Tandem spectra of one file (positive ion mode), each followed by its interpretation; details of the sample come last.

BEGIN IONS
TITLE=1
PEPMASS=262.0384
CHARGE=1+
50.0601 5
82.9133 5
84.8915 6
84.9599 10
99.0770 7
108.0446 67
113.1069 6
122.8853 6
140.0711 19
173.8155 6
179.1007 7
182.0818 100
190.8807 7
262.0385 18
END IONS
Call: C9H12NO6S+; most likely C9H11NO6S as [M+H]+. No structure assigned. This scan alone may not settle the call. RT 0.8 min.
Structure candidates for C9H11NO6S [M+H]+, most likely first: (4-acetamido-2-methoxyphenyl) hydrogen sulfate, COc1cc(NC(C)=O)ccc1OS(=O)(=O)O (0.25); COc1ccc(NC(C)=O)cc1OS(=O)(=O)O (in silico) (0.14); something else (0.61)
Assigned peaks: m/z 108.0446 C6H6NO+; m/z 140.0711 C7H10NO2+; m/z 182.0818 C9H12NO3+ loss of SO3; m/z 262.0385 C9H12NO6S+ (precursor)

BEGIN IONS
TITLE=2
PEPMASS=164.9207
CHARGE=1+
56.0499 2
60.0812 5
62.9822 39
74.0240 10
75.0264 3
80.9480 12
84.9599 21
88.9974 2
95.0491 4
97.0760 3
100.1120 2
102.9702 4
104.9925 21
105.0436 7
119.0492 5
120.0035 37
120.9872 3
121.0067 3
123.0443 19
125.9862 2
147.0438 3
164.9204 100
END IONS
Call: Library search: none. No formula scored well. RT 0.3 min.

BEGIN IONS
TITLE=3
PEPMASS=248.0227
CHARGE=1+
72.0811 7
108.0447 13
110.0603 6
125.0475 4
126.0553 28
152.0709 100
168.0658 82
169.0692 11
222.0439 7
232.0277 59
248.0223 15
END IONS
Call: Ion formula probably C8H10NO6S+. RT 0.6 min.
Structure candidates for C8H9NO6S [M+H]+, most likely first: (5-acetamido-2-hydroxyphenyl) hydrogen sulfate, CC(=O)Nc1ccc(O)c(OS(=O)(=O)O)c1 (0.17); CC(=O)Nc1ccc(OS(=O)(=O)O)c(O)c1 (in silico) (0.08); 4-(acetylamino)-3-hydroxyphenyl hydrogen sulfate, CC(=O)Nc1ccc(OS(=O)(=O)O)cc1O (0.05); something else (0.70)
Assigned peaks: m/z 108.0447 C6H6NO+; m/z 110.0603 C6H8NO+; m/z 126.0553 C6H8NO2+; m/z 152.0709 C8H10NO2+ loss of O4S; m/z 168.0658 C8H10NO3+ loss of SO3; m/z 248.0223 C8H10NO6S+ (precursor)

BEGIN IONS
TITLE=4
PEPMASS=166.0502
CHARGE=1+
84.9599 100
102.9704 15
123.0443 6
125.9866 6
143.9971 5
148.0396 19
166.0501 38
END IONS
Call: Reads as calcium adduct ion (CaC2H12N3O3+). RT 0.4 min.

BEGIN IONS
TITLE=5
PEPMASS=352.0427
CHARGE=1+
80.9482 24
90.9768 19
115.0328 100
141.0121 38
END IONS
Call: Likely Meloxicam, Cc1cnc(NC(=O)C2=C(O)c3ccccc3S(=O)(=O)N2C)s1 (C14H13N3O4S2, [M+H]+). Class: Benzothiazines. RT 4.7 min.
Structure candidates for C14H13N3O4S2 [M+H]+, most likely first: Meloxicam, Cc1cnc(NC(=O)C2=C(O)c3ccccc3S(=O)(=O)N2C)s1 (0.86); CN1C(C(=O)N=c2sccn2C)=C(O)c2ccccc2S1(=O)=O (in silico) (0.03); something else (0.11)
Assigned peaks: m/z 115.0328 C4H7N2S+; m/z 141.0121 C5H5N2OS+

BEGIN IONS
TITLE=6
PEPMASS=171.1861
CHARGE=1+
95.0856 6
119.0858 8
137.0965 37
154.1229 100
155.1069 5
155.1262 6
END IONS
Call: Ion formula probably C10H23N2+. This scan alone may not settle the call. Much of the strong signal is not assigned to this ion. RT 1.2 min.

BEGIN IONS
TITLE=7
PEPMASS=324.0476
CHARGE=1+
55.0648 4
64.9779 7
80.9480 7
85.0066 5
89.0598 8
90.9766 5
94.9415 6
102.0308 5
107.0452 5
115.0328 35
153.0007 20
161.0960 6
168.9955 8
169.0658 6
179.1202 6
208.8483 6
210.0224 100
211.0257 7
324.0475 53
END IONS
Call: C13H14N3O3S2+; most likely C13H13N3O3S2 as [M+H]+. No structure assigned. RT 2.8 min.
Assigned peaks: m/z 107.0452 C2H7N2O3+; m/z 115.0328 C4H7N2S+; m/z 153.0007 C7H5O2S+; m/z 161.0960 C11H13O+; m/z 168.9955 C7H5O3S+; m/z 169.0658 C12H9O+; m/z 210.0224 C9H8NO3S+; m/z 324.0475 C13H14N3O3S2+ (precursor)

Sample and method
Organism: Homo sapiens
Acquired on: Q Exactive
Study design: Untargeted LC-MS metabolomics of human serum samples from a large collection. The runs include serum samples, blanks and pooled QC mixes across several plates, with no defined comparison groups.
Material: serum
Project: U19 T1000 Serum Untargeted Metabolomics
Tags: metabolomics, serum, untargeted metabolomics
